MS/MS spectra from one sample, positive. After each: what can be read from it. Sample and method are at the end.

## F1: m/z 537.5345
{"peak_mz": [281.296, 282.279, 283.281, 284.285, 299.305, 300.309, 537.530], "height": [16, 100, 20, 2, 23, 4, 3], "assignment": ["C18H37N2+", "C18H36NO+", "", "", "C18H39N2O+", "", "C34H69N2O2+ precursor"]}
Assignment: Tentatively N-[2-(hexadecanoylamino)ethyl]hexadecanamide, CCCCCCCCCCCCCCCC(=O)NCCNC(=O)CCCCCCCCCCCCCCC or a related isomer (C34H68N2O2, [M+H]+). Class: Fatty Acyls. tR 12.0 min.
Structure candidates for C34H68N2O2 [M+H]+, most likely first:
- N-[2-(hexadecanoylamino)ethyl]hexadecanamide, CCCCCCCCCCCCCCCC(=O)NCCNC(=O)CCCCCCCCCCCCCCC: 0.68
- other: 0.32

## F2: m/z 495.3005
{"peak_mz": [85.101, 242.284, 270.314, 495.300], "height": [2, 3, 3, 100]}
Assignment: Tentative composition C33H39N2O2+. This scan alone may not settle the call. tR 9.8 min.

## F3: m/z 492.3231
{"peak_mz": [251.048, 252.054, 307.110, 308.112, 363.172, 364.176, 365.179, 419.236, 441.219, 475.298], "height": [20, 6, 58, 12, 100, 23, 3, 19, 7, 7], "assignment": ["", "", "C16H20O4P+", "", "C20H28O4P+", "", "", "C24H36O4P+", "", "C28H44O4P+"]}
Assignment: Tentatively bis(2,4-ditert-butylphenyl) hydrogen phosphate, CC(C)(C)c1ccc(OP(=O)(O)Oc2ccc(C(C)(C)C)cc2C(C)(C)C)c(C(C)(C)C)c1 (C28H43O4P, [M+NH4]+). tR 8.3 min.
Structure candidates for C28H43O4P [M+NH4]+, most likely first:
- bis(2,4-ditert-butylphenyl) hydrogen phosphate, CC(C)(C)c1ccc(OP(=O)(O)Oc2ccc(C(C)(C)C)cc2C(C)(C)C)c(C(C)(C)C)c1: 0.63
- bis(2,6-ditert-butylphenyl) hydrogen phosphate, CC(C)(C)c1cccc(C(C)(C)C)c1OP(=O)(O)Oc1c(C(C)(C)C)cccc1C(C)(C)C: 0.04
- bis(3,5-ditert-butylphenyl) hydrogen phosphate, CC(C)(C)c1cc(OP(=O)(O)Oc2cc(C(C)(C)C)cc(C(C)(C)C)c2)cc(C(C)(C)C)c1: 0.03
- other: 0.30

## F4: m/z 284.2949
{"peak_mz": [84.082, 97.101, 115.964, 192.874, 201.053, 228.894, 233.907, 266.283, 284.294], "height": [13, 6, 6, 4, 6, 8, 4, 11, 100], "assignment": ["C5H10N+", "C7H13+", "", "", "", "", "", "C18H36N+", "C18H38NO+ precursor"]}
Assignment: Tentatively the lipid SPB 18:1;O (C18H37NO, [M+H]+). tR 9.8 min.

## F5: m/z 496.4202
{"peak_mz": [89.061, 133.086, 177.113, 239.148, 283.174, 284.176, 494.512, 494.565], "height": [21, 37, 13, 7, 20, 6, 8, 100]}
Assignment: Tentative composition C26H58NO7+. This scan alone may not settle the call. tR 8.5 min.

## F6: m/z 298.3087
{"peak_mz": [88.074, 256.263, 257.267, 298.311], "height": [2, 38, 4, 100], "assignment": ["C4H10NO+", "C16H34NO+", "", "C19H40NO+ precursor"]}
Assignment: Likely formula C19H39NO ([M+H]+, ion C19H40NO+). tR 9.3 min.
Structure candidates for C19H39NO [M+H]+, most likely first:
- Hexadecanoic acid propylamide, CCCCCCCCCCCCCCCC(=O)NCCC: 0.24
- Palmitoylisopropylamide, CCCCCCCCCCCCCCCC(=O)NC(C)C: 0.07
- other: 0.69

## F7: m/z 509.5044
{"peak_mz": [253.263, 254.247, 255.250, 271.273, 281.295, 282.279, 283.281, 299.305, 310.311, 509.505], "height": [12, 100, 18, 13, 8, 87, 22, 15, 10, 8], "assignment": ["C16H33N2+", "C16H32NO+", "", "C16H35N2O+", "C18H37N2+", "C18H36NO+", "", "C18H39N2O+", "C20H40NO+", "C32H65N2O2+ precursor"]}
Assignment: Tentatively N-[2-(tetradecanoylamino)ethyl]hexadecanamide, CCCCCCCCCCCCCCCC(=O)NCCNC(=O)CCCCCCCCCCCCC or a related isomer (C32H64N2O2, [M+H]+). Class: Fatty Acyls. tR 11.2 min.
Structure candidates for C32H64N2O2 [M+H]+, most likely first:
- N-[2-(tetradecanoylamino)ethyl]hexadecanamide, CCCCCCCCCCCCCCCC(=O)NCCNC(=O)CCCCCCCCCCCCC: 0.50
- other: 0.50

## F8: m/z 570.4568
{"peak_mz": [89.059, 133.085, 177.112, 178.115, 221.138, 327.194, 354.222, 371.228, 372.228, 570.458], "height": [34, 100, 39, 10, 10, 6, 6, 84, 16, 6], "assignment": ["C4H9O2+", "C6H13O3+", "C8H17O4+", "", "C10H21O5+", "", "", "C16H35O9+", "", "C29H64NO9+ precursor"]}
Assignment: Likely formula C29H60O9 ([M+NH4]+, ion C29H64NO9+). This scan alone may not settle the call. tR 8.1 min.
Structure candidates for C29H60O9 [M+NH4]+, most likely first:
- CCCCCCCCCCCC(C)OCCOCCOCCOCCOCCOCCOCCOCCO: 0.19
- CCCCCCCCCCCCCOCCOCCOCCOCCOCCOCCOCCOCCO: 0.05
- other: 0.76

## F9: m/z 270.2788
{"peak_mz": [83.085, 88.076, 102.092, 116.108, 228.232, 270.280], "height": [4, 4, 6, 6, 23, 100], "assignment": ["C6H11+", "C4H10NO+", "C5H12NO+", "C6H14NO+", "C14H30NO+", "C17H36NO+ precursor"]}
Assignment: Tentatively N-dodecylpentanamide, CCCCCCCCCCCCNC(=O)CCCC or a related isomer (C17H35NO, [M+H]+). Class: Fatty Acyls. tR 8.6 min.
Structure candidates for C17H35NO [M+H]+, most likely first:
- N-(propan-2-yl)tetradecanamide, CCCCCCCCCCCCCC(=O)NC(C)C: 0.11
- N-dodecylpentanamide, CCCCCCCCCCCCNC(=O)CCCC: 0.04
- N-propyltetradecanamide, CCCCCCCCCCCCCC(=O)NCCC: 0.03
- other: 0.82

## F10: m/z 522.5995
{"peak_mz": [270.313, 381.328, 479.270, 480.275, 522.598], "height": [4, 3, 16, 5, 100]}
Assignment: Tentative composition C36H76N+. This scan alone may not settle the call. tR 9.3 min.

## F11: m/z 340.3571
{"peak_mz": [88.076, 338.345, 340.358], "height": [11, 6, 100], "assignment": ["C4H10NO+", "", "C22H46NO+ precursor"]}
Assignment: Likely formula C22H45NO ([M+H]+, ion C22H46NO+). tR 10.0 min.
Structure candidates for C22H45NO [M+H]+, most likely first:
- N-octadecylbutanamide, CCCCCCCCCCCCCCCCCCNC(=O)CCC: 0.11
- 4-octadecylmorpholine, CCCCCCCCCCCCCCCCCCN1CCOCC1: 0.06
- 2-methyl-N-octadecylpropanamide, CCCCCCCCCCCCCCCCCCNC(=O)C(C)C: 0.03
- other: 0.80

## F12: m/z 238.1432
{"peak_mz": [109.063, 119.085, 136.111, 137.095, 148.074, 149.080, 150.127, 178.123, 179.125, 238.143], "height": [7, 6, 27, 4, 19, 4, 5, 100, 11, 14], "assignment": ["C7H9O+", "C9H11+", "C9H14N+", "C9H13O+", "C9H10NO+", "", "C10H16N+", "C11H16NO+", "", "C13H20NO3+ precursor"]}
Assignment: Likely formula C13H19NO3 ([M+H]+, ion C13H20NO3+). tR 5.4 min.

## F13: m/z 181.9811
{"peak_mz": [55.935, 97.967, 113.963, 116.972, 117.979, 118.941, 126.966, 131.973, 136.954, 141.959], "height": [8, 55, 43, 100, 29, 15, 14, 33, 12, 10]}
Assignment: Likely inorganic or metal-containing ion. tR 13.2 min.

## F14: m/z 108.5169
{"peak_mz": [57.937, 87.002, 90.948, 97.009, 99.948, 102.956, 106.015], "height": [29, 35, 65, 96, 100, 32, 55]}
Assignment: Likely inorganic or metal-containing ion. This scan alone may not settle the call. tR 13.2 min.

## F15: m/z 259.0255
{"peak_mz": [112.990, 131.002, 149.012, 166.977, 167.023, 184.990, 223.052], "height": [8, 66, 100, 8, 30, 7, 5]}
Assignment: Likely metal adduct ion. tR 4.8 min.

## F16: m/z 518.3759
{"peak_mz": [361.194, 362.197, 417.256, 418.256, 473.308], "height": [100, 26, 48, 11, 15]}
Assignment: Tentative formulas, best first: C38H48N+ (89% of fragment height). tR 9.8 min.

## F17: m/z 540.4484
{"peak_mz": [89.059, 133.086, 134.089, 177.110, 239.150, 283.174, 327.200, 328.203], "height": [56, 100, 10, 34, 10, 12, 64, 16], "assignment": ["", "", "", "", "C10H23O6+", "C12H27O7+", "C14H31O8+", ""]}
Assignment: Tentatively CCCCCCCCCCCCCCOCCOCCOCCOCCOCCOCCOCCO or a related isomer (C28H58O8, [M+NH4]+). tR 8.5 min.
Structure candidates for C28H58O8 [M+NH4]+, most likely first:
- CCCCCCCCCCCCCCOCCOCCOCCOCCOCCOCCOCCO: 0.59
- other: 0.41

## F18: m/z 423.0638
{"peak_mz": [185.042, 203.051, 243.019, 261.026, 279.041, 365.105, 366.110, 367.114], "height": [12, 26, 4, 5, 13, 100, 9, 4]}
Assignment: Tentative formulas, best first: C14H21ClNaO11+ (84% of fragment height). tR 0.3 min.

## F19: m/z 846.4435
{"peak_mz": [119.085, 120.088, 135.080, 147.064, 281.138, 415.212, 416.215, 417.220, 437.195, 438.195], "height": [46, 4, 19, 4, 18, 63, 19, 3, 100, 10], "assignment": ["C9H11+", "", "C9H11O+", "C6H11O4+", "C15H21O5+", "", "", "", "", "C18H32NO11+"]}
Assignment: Tentative composition C48H64NO12+. Another ion of the same compound would help confirm this. tR 6.3 min.

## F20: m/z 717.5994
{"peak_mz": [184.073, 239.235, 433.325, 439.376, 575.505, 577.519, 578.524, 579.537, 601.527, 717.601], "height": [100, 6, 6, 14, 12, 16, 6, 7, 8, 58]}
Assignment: Tentative formulas, best first: C40H81N2O8+ (96% of fragment height). tR 10.1 min.

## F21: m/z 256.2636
{"peak_mz": [74.058, 88.075, 102.091, 116.106, 144.138, 172.172, 186.184, 200.203, 212.236, 256.263], "height": [2, 7, 10, 4, 2, 1, 2, 1, 1, 100], "assignment": ["C3H8NO+", "C4H10NO+", "C5H12NO+", "C6H14NO+", "C8H18NO+", "", "C11H24NO+", "", "C14H30N+", "C16H34NO+ precursor"]}
Assignment: Tentatively Palmitamide, CCCCCCCCCCCCCCCC(N)=O or a related isomer (C16H33NO, [M+H]+). tR 8.3 min.
Structure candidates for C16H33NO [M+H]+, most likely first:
- Palmitamide, CCCCCCCCCCCCCCCC(N)=O: 0.48
- N-methylpentadecanamide, CCCCCCCCCCCCCCC(=O)NC: 0.05
- other: 0.47

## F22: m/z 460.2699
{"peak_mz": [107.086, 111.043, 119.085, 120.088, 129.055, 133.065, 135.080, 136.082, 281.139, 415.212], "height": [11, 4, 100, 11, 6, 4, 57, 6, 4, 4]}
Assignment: Fragments with one fitting formula: 107.086 C8H11+. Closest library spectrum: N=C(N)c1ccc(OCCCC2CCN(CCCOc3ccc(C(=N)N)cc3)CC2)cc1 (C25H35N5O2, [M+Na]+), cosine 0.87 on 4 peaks; too weak to name it. tR 6.3 min.

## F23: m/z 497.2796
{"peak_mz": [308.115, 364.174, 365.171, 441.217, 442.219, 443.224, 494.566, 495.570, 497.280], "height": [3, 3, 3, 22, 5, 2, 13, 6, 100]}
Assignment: Ion formula C28H43NaO4P+; adduct and structure open. Another ion of the same compound would help confirm this. tR 8.2 min.

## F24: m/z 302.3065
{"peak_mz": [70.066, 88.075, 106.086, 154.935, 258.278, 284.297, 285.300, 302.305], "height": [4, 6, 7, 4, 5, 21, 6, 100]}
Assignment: Ion formula C18H40NO2+; adduct and structure open. tR 6.4 min.

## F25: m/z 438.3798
{"peak_mz": [89.061, 133.086, 134.086, 177.114, 195.125, 239.147], "height": [100, 83, 19, 25, 26, 48], "assignment": ["", "", "", "", "", "C10H23O6+"]}
Assignment: Likely formula C23H48O6 ([M+NH4]+, ion C23H52NO6+). Class: Organooxygen compounds. tR 8.2 min.
Structure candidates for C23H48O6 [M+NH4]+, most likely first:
- 2-[2-[2-[2-(2-tridecoxyethoxy)ethoxy]ethoxy]ethoxy]ethanol, CCCCCCCCCCCCCOCCOCCOCCOCCOCCO: 0.13
- CCCCCCCCCCCC(C)OCCOCCOCCOCCOCCO (in silico): 0.08
- CCCCCCCC(CCCCC)OCCOCCOCCOCCOCCO: 0.03
- other: 0.76

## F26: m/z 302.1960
{"peak_mz": [81.069, 84.080, 102.091, 103.091, 123.116, 128.108, 145.047, 162.075, 202.107, 302.195], "height": [10, 11, 100, 5, 48, 19, 11, 4, 27, 33], "assignment": ["C6H9+", "C5H10N+", "C5H12NO+", "", "C9H15+", "C7H14NO+", "", "C6H12NO4+", "C9H16NO4+", "C15H28NO5+ precursor"]}
Assignment: Tentatively CC1(C)CC(OC(=O)CCC(=O)O)CC(C)(C)N1CCO (C15H27NO5, [M+H]+). tR 0.3 min.
Structure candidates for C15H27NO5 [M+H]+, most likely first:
- CC1(C)CC(OC(=O)CCC(=O)O)CC(C)(C)N1CCO: 0.64
- CC1(C)CC(O)CC(C)(C)N1CCOC(=O)CCC(=O)O: 0.05
- CCON1C(C)(C)CC(OC(=O)CCC(=O)O)CC1(C)C: 0.04
- CC(O)N1C(C)(C)CC(OC(=O)CCC(=O)O)CC1(C)C: 0.03
- other: 0.24

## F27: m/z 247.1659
{"peak_mz": [107.060, 124.086, 148.085, 165.113, 189.109], "height": [11, 100, 29, 10, 6], "assignment": ["C6H7N2+", "C6H10N3+", "C8H10N3+", "C8H13N4+", ""]}
Assignment: Tentative composition C12H19N6+. tR 13.1 min.

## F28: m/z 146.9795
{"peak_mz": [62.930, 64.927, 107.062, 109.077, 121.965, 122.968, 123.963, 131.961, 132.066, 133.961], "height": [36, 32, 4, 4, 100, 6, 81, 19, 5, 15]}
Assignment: Likely inorganic or metal-containing ion. tR 13.2 min.

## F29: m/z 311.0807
{"peak_mz": [92.049, 108.044, 154.061, 155.068, 156.011, 156.076, 173.058, 218.024, 245.103, 311.081], "height": [18, 34, 10, 7, 38, 100, 7, 7, 12, 20], "assignment": ["C6H6N+ from *c1ccc(N)cc1", "C6H6NO+", "C6H8N3O2+ from *Nc1cc(OC)nc(OC)n1", "", "C6H6NO2S+ from *S(=O)(=O)c1ccc(N)cc1", "C6H10N3O2+ from *Nc1cc(OC)nc(OC)n1", "", "", "C12H13N4O2+", "C12H15N4O4S+ precursor"]}
Assignment: Likely Sulfadimethoxine, COc1cc(NS(=O)(=O)c2ccc(N)cc2)nc(OC)n1 (C12H14N4O4S, [M+H]+). Class: Benzene and substituted derivatives. tR 4.4 min.
Structure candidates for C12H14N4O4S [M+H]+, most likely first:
- Sulfadimethoxine, COc1cc(NS(=O)(=O)c2ccc(N)cc2)nc(OC)n1: 0.79
- sulphamoprine, COc1cc(OC)nc(NS(=O)(=O)c2ccc(N)cc2)n1: 0.09
- Sulfadoxine, COc1ncnc(NS(=O)(=O)c2ccc(N)cc2)c1OC: 0.05
- other: 0.07

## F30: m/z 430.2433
{"peak_mz": [99.044, 102.090, 115.036, 123.116, 159.064, 160.068, 216.123, 217.127, 242.139, 430.242], "height": [3, 5, 9, 16, 30, 3, 100, 10, 5, 9], "assignment": ["", "C5H12NO+", "", "C9H15+", "C7H11O4+ from *CCOC(=O)CCC(=O)OC", "", "C10H18NO4+", "", "C12H20NO4+", "C21H36NO8+ precursor"]}
Assignment: Likely COC(=O)CCC(=O)OCCN1C(C)(C)CC(OC(=O)CCC(=O)OC)CC1(C)C (C21H35NO8, [M+H]+). Class: Carboxylic acids and derivatives. tR 3.9 min.
Structure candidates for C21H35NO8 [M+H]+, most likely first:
- COC(=O)CCC(=O)OCCN1C(C)(C)CC(OC(=O)CCC(=O)OC)CC1(C)C: 0.78
- other: 0.22

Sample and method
Source given for the study: food metagenome
Acquired on: maXis
Study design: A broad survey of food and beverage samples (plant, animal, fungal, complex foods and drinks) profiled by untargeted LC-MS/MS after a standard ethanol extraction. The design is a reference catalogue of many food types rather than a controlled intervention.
Sample: method: C18 reverse phase UHPLC, ESI positive, Bruker maXis impact HD; extract: ethanol-water (9:1); setting: liquid; food category: beverage_nonalcoholic; material: beverage
Title: GFOP - Food - Beverage - Data set 1
Repository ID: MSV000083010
